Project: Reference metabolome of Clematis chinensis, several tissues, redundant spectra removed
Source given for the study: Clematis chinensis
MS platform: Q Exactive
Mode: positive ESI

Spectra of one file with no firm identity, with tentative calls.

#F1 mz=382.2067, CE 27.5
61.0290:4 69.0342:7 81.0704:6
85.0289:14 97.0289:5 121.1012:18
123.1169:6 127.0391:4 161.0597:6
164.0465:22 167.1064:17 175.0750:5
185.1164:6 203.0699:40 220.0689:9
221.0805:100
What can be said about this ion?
Fragments with one fitting formula: 123.1169 C9H15+, 121.1012 C9H13+, 85.0289 C4H5O2+, 81.0704 C6H9+, 69.0342 C4H5O+. No formula scored well. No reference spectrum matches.

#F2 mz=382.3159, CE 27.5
57.0707:23[C4H9+] 69.0706:6[C5H9+] 71.0862:42[C5H11+]
73.0653:5[C4H9O+] 85.1017:20[C6H13+] 89.0602:100[C4H9O2+]
133.0859:37[C6H13O3+] 177.1123:8[C8H17O4+] 215.2002:8
239.1491:15[C10H23O6+] 302.3039:4 365.2883:16
What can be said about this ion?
[M+NH4]+ of C19H40O6; a weak lead is 3,6,9,12,15-Pentaoxatetracosan-1-ol, CCCCCCCCCOCCOCCOCCOCCOCCO or something close to it. Class: Organooxygen compounds. Estimated probability 0.51.
Chance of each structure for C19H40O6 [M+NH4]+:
3,6,9,12,15-Pentaoxatetracosan-1-ol, CCCCCCCCCOCCOCCOCCOCCOCCO: 37%
CCC(C)CCCCCOCCOCCOCCOCCOCCO: 7%
CCCCCCC(C)COCCOCCOCCOCCOCCO: 7%
CCCC(C)CCCCOCCOCCOCCOCCOCCO: 5%
CCCCCC(C)CCOCCOCCOCCOCCOCCO: 5%
other: 39%

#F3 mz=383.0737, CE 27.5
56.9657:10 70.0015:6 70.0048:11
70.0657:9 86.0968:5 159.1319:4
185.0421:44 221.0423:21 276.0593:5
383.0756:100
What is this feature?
Fragments with one fitting formula: 86.0968 C5H12N+, 70.0657 C4H8N+. Candidate ion formulas, none certain: C16H19N2O5S2+ (score 0.25, explains 74%). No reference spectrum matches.

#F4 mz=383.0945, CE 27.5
90.0554:1 98.9757:1 185.0420:17[C6H10NaO5+]
220.1180:1 221.0421:12[C9H10NaO5+] 221.1227:1
257.0325:1 323.0656:1 383.0944:100[precursor]
Annotation?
[M+Na]+ of C15H20O10; probably COc1cc(C(=O)OC2OC(CO)C(O)C(O)C2O)cc(O)c1OC or a near isomer. Estimated probability 0.78.

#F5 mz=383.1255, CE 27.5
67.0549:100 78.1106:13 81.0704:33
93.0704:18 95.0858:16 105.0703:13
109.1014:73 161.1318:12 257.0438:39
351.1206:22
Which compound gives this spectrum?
Fragments with one fitting formula: 109.1014 C8H13+, 105.0703 C8H9+, 95.0858 C7H11+, 93.0704 C7H9+, 81.0704 C6H9+, 67.0549 C5H7+. No formula scored well. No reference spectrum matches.

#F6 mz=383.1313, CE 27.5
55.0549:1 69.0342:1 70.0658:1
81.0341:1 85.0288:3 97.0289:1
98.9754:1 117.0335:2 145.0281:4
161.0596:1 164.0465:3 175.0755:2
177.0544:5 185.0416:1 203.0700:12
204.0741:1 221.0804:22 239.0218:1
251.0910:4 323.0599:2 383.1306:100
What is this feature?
Fragments with one fitting formula: 85.0288 C4H5O2+, 70.0658 C4H8N+, 69.0342 C4H5O+. Candidate ion formulas, none certain: C16H24NaO9+ (score 0.38, explains 83%). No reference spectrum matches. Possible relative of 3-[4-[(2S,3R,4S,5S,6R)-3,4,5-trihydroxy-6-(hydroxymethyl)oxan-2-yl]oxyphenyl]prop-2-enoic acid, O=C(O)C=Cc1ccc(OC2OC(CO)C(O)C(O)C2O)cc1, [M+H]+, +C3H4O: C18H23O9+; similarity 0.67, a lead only.

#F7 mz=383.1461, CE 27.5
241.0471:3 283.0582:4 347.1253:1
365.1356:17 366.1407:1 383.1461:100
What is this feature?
Losses from the precursor: H2O to 365.1356. Candidate ion formulas, none certain: C15H28O9P+ (score 0.41, explains 90%); C20H24NaO6+ (score 0.32, explains 90%). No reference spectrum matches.

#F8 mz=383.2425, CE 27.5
55.0186:7[C3H3O+] 55.0550:5[C4H7+] 67.0549:12[C5H7+]
69.0705:6[C5H9+] 79.0549:5[C6H7+] 81.0705:29[C6H9+]
93.0704:5[C7H9+] 95.0861:6[C7H11+] 105.0703:4[C8H9+]
107.0857:5[C8H11+] 109.0651:11[C7H9O+] 109.1014:6[C8H13+]
111.0442:14[C6H7O2+] 119.0856:6[C9H11+] 121.1015:4[C9H13+]
125.0597:8[C7H9O2+] 133.1014:5[C10H13+] 135.0799:5[C9H11O+]
135.1167:5[C10H15+] 137.0596:100[C8H9O2+] 147.1167:8[C11H15+]
161.0961:7[C11H13O+] 175.1118:5[C12H15O+] 203.1797:6[C15H23+]
231.1746:8[C16H23O+] 249.1845:11[C16H25O2+] 277.1794:69[C17H25O3+]
278.1833:5 295.1898:16[C17H27O4+ loss of C4H8O2] 351.2164:5[C20H31O5+ loss of CH4O]
383.2428:8[precursor]
Annotation?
C21H35O6+; most likely C21H34O6 as [M+H]+. No structure assigned. Estimated probability 0.80.
